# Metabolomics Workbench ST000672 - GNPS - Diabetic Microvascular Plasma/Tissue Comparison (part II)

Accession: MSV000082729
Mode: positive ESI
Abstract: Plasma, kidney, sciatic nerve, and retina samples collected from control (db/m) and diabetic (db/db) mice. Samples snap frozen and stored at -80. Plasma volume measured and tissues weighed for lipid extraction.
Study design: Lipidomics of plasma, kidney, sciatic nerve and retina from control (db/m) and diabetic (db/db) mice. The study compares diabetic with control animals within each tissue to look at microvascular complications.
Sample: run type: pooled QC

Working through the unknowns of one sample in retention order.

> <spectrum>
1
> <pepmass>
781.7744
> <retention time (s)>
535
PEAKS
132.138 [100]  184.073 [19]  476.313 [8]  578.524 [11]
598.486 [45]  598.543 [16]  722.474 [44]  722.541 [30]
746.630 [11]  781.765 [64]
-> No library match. No formula scored well. Small ions: 132.138 C7H18NO+.

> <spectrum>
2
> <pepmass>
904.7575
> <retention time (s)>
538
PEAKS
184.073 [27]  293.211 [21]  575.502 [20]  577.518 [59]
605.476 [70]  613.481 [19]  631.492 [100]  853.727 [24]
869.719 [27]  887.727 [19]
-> Best ion formula, uncertain: C55H102NO8+.
Peaks:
- 869.719: C55H97O7+
- 631.492: C39H67O6+
- 605.476: C37H65O6+
- 577.518: C37H69O4+
- 575.502: C37H67O4+
- 293.211: C18H29O3+
- 184.073: C9H12O4+•

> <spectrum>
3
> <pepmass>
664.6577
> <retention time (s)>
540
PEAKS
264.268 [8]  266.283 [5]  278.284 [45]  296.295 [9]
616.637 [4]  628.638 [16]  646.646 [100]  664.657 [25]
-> Ion formula C43H86NO3+; adduct and structure open.

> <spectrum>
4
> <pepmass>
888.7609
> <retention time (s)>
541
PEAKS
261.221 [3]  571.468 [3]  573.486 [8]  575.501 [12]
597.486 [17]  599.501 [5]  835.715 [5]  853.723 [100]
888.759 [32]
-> Best ion formula, uncertain: C55H102NO7+. A better scan would help confirm this.

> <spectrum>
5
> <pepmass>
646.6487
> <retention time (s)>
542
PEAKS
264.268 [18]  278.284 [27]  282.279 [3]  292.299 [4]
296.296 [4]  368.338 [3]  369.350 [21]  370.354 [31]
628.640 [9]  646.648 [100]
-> Ion formula C43H84NO2+; adduct and structure open. Likely class: Sphingolipids. (p = 0.97).
Peaks:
- 646.648: precursor
- 628.640: C43H82NO+
- 296.296: C19H38NO+
- 292.299: C20H38N+
- 282.279: C18H36NO+
- 278.284: C19H36N+
- 264.268: C18H34N+

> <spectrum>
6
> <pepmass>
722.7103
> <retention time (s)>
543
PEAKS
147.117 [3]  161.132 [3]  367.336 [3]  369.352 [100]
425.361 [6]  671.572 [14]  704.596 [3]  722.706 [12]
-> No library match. Formula candidates: C50H92NO+ (50% of fragment height).

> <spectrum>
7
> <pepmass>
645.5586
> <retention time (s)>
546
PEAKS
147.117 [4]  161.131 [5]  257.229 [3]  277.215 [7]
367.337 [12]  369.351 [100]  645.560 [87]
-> Tentatively the lipid CE 18:4 (C45H72O2, [M+H]+). (p = 0.60).
Peaks:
- 645.560: precursor
- 369.351: C27H45+
- 367.337: C27H43+

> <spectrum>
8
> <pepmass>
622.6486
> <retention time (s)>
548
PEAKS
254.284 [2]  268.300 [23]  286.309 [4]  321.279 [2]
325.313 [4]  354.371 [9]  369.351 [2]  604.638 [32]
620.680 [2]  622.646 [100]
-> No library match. Formula candidates: C41H84NO2+ (59% of fragment height). The first would be C41H83NO2 as [M+H]+. Assuming C41H84NO2+: fragments: 604.638 C41H82NO+, 286.309 C18H40NO+, 268.300 C18H38N+, 254.284 C17H36N+.

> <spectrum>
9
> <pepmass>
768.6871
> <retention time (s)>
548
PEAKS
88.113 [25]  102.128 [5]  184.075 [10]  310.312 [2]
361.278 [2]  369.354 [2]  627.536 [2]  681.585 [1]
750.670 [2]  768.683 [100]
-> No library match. No formula scored well. Small ions: 102.128 C6H16N+, 88.113 C5H14N+.

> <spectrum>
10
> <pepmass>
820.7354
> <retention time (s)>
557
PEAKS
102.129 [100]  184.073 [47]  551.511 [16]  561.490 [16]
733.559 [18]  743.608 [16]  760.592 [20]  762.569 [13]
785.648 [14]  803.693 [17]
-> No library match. No formula scored well. Small ions: 102.129 C6H16N+.

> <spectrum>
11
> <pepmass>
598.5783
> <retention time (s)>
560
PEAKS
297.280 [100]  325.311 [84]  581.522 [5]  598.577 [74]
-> Ion C37H76NO4+, likely [M+NH4]+ of C37H72O4; structure open. Likely class: Fatty Acyls. (p = 0.96).
Chance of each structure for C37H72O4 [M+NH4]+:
- 2-hexadecanoyloxypropyl octadecanoate, CCCCCCCCCCCCCCCCCC(=O)OCC(C)OC(=O)CCCCCCCCCCCCCCC: 0.23
- 1-hexadecanoyloxypropan-2-yl octadecanoate, CCCCCCCCCCCCCCCCCC(=O)OC(C)COC(=O)CCCCCCCCCCCCCCC: 0.17
- 3-hexadecanoyloxypropyl octadecanoate, CCCCCCCCCCCCCCCCCC(=O)OCCCOC(=O)CCCCCCCCCCCCCCC: 0.03
- none of these: 0.57
Peaks:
- 598.577: precursor
- 325.311: C21H41O2+
- 297.280: C19H37O2+

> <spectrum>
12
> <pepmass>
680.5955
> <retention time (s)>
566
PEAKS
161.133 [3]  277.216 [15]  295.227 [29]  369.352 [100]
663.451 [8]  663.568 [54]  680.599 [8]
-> Tentatively CCCc1oc(CCCCCCCCC(=O)OC2CCC3(C)C(=CCC4C3CCC3(C)C(C(C)CCCC(C)C)CCC43)C2)c(C)c1C or a related isomer (C45H74O3, [M+NH4]+). Likely class: Steroids and steroid derivatives. (p = 0.53).
Chance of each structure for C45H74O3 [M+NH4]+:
- CCCCCc1oc(CCCCCCC(=O)OC2CCC3(C)C(=CCC4C3CCC3(C)C(C(C)CCCC(C)C)CCC43)C2)c(C)c1C: 0.14
- CCCc1oc(CCCCCCCCC(=O)OC2CCC3(C)C(=CCC4C3CCC3(C)C(C(C)CCCC(C)C)CCC43)C2)c(C)c1C: 0.10
- none of these: 0.76
Peaks:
- 680.599: precursor
- 663.568: C45H75O3+
- 369.352: C27H45+
- 295.227: C18H31O3+
- 277.216: C18H29O2+

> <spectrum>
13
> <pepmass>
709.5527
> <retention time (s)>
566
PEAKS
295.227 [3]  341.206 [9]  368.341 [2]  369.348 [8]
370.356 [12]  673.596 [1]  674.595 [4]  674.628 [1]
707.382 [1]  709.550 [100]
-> Tentatively the lipid CE 20:5;O (C47H74O3, [M+Na]+). This ion alone may not settle the call. (p = 0.67)

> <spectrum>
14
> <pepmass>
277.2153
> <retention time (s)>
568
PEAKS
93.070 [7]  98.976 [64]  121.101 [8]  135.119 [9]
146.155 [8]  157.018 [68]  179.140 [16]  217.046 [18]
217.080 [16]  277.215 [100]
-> Ion formula C18H29O2+; adduct and structure open. This ion alone may not settle the call. Some main peaks are unassigned, so the spectrum may be mixed.

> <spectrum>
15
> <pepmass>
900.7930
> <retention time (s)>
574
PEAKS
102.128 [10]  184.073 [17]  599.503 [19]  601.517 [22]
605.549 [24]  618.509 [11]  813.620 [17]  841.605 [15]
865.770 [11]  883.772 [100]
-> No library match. No formula scored well. Neutral losses: NH3 to 883.772. Small ions: 102.128 C6H16N+.

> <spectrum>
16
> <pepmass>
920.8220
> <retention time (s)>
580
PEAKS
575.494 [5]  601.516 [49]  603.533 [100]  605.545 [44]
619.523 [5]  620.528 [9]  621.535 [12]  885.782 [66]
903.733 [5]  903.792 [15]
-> Best ion formula, uncertain: C57H110NO7+.

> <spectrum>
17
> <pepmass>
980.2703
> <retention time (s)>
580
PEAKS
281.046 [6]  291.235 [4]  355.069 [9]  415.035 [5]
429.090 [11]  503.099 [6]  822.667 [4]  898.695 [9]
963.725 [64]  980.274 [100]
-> Likely siloxane background ion. A better scan would help confirm this. (p = 0.93)

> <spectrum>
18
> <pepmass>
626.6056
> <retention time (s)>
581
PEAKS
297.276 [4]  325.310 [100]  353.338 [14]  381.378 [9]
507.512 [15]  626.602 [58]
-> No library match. Formula candidates: C39H80NO4+ (57% of fragment height). Assuming C39H80NO4+: main product ions: 507.512 C34H67O2+, 325.310 C21H41O2+.

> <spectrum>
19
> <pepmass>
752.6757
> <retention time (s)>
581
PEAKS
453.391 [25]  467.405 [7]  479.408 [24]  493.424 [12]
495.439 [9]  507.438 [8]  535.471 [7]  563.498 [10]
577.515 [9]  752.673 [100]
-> Ion formula C46H90NO6+; adduct and structure open. A better scan would help confirm this. (p = 0.95).
Peaks:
- 752.673: precursor
- 535.471: C34H63O4+
- 495.439: C31H59O4+
- 493.424: C31H57O4+
- 479.408: C30H55O4+

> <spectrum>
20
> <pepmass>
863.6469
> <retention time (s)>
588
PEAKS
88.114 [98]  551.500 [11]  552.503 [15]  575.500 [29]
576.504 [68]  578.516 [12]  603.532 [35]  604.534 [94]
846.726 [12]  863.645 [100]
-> Best ion formula, uncertain: C53H92KO6+. This ion alone may not settle the call. (p = 0.83).
Peaks:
- 863.645: precursor
- 604.534: C41H73K+•
- 603.532: C39H71O4+
- 578.516: C39H71K+•
- 576.504: C39H69K+•
- 575.500: C39H68K+

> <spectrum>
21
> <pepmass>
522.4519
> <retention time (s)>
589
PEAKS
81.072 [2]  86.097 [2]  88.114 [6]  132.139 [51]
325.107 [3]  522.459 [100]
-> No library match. Formula candidates: C32H60NO4+ (40% of fragment height). Small ions: 132.139 C7H18NO+.

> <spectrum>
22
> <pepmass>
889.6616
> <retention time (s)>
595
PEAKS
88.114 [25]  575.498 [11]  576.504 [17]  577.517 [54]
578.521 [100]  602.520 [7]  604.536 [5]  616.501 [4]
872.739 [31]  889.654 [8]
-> Best ion formula, uncertain: C55H94KO6+.
Peaks:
- 578.521: C39H71K+•
- 577.517: C37H69O4+
- 576.504: C39H69K+•
- 575.498: C39H68K+

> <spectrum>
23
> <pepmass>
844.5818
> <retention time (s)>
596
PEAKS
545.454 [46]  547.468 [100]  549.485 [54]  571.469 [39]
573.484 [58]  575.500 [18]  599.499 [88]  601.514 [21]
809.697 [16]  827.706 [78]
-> Best ion formula, uncertain: C49H83NO8P+. (p = 0.56).
Peaks:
- 549.485: C35H65O4+
- 545.454: C35H61O4+

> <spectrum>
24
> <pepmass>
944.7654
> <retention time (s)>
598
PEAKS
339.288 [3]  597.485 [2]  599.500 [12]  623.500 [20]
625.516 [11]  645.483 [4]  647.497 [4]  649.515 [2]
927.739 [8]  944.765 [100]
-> Best ion formula, uncertain: C59H103NNaO6+. This ion alone may not settle the call. (p = 0.80).
Peaks:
- 944.765: precursor
- 927.739: C59H100NaO6+
- 649.515: C41H70NaO4+
- 645.483: C41H66NaO4+
- 625.516: C39H70NaO4+
- 623.500: C39H68NaO4+
- 599.500: C37H68NaO4+

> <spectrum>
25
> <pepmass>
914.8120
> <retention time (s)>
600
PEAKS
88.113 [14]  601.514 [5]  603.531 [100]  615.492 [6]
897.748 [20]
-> Best ion formula, uncertain: C58H108NO6+. A better scan would help confirm this.

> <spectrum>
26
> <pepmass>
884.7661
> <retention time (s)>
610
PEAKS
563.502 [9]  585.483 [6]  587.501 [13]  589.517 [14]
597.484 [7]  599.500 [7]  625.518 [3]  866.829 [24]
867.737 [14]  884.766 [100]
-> Ion formula C56H102NO6+; adduct and structure open.

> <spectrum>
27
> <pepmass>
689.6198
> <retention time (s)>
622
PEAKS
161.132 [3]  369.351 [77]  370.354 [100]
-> Best ion formula, uncertain: C48H81O2+.

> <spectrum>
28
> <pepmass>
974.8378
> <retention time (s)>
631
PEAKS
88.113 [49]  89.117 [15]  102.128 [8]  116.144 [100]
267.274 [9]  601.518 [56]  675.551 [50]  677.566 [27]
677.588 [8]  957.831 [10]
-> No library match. No formula scored well. Small ions: 116.144 C7H18N+, 102.128 C6H16N+, 88.113 C5H14N+.

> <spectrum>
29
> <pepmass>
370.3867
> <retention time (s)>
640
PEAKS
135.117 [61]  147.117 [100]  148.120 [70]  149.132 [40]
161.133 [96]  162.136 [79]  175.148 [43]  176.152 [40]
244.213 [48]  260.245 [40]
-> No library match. No formula scored well. Small ions: 161.133 C12H17+, 149.132 C11H17+, 147.117 C11H15+, 135.117 C10H15+.

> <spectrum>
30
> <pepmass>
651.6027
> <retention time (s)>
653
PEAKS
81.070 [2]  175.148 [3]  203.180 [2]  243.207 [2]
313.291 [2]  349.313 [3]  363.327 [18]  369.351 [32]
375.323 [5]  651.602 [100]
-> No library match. Formula candidates: C45H79O2+ (54% of fragment height). Small ions: 81.070 C6H9+.

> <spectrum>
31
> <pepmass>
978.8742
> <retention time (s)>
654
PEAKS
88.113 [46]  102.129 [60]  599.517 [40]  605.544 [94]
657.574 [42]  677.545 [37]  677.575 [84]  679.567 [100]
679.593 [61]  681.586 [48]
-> Best ion formula, uncertain: C62H117NNaO5+. This ion alone may not settle the call.

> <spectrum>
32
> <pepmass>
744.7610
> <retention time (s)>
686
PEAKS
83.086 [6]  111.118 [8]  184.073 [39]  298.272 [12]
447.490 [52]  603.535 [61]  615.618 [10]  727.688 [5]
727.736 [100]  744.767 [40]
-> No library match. No formula scored well. Neutral losses: NH3 to 727.736. Small ions: 83.086 C6H11+.

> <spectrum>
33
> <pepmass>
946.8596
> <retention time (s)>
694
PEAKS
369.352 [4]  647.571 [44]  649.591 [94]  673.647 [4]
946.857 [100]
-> Best ion formula, uncertain: C63H112NO4+. (p = 0.64).
Chance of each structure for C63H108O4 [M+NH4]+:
- CCCCCC=CCC=CCCCCCCCC(=O)OC(CC=CCCCCCCCC(=O)OC1CCC2(C)C(=CCC3C2CCC2(C)C(C(C)CCCC(C)C)CCC32)C1)CCCCCC (in silico): 0.20
- none of these: 0.80
Peaks:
- 946.857: precursor
- 673.647: C45H85O3+
- 649.591: C45H77O2+
- 369.352: C27H45+

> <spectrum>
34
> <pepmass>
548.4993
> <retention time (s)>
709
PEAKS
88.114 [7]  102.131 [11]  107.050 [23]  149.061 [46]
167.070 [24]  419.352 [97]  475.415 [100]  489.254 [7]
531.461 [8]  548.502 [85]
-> [M+NH4]+ of C35H62O3; probably Irganox 1076, CCCCCCCCCCCCCCCCCCOC(=O)CCc1cc(C(C)(C)C)c(O)c(C(C)(C)C)c1 or a near isomer. (p = 0.86).
Chance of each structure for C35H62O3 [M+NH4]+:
- Irganox 1076, CCCCCCCCCCCCCCCCCCOC(=O)CCc1cc(C(C)(C)C)c(O)c(C(C)(C)C)c1: 0.38
- octadecyl 3-(2,3-ditert-butyl-4-hydroxyphenyl)propanoate, CCCCCCCCCCCCCCCCCCOC(=O)CCc1ccc(O)c(C(C)(C)C)c1C(C)(C)C: 0.03
- none of these: 0.59
Peaks:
- 548.502: precursor
- 475.415: C31H55O3+
- 419.352: C27H47O3+
- 167.070: C9H11O3+
- 149.061: C9H9O2+
- 107.050: C7H7O+
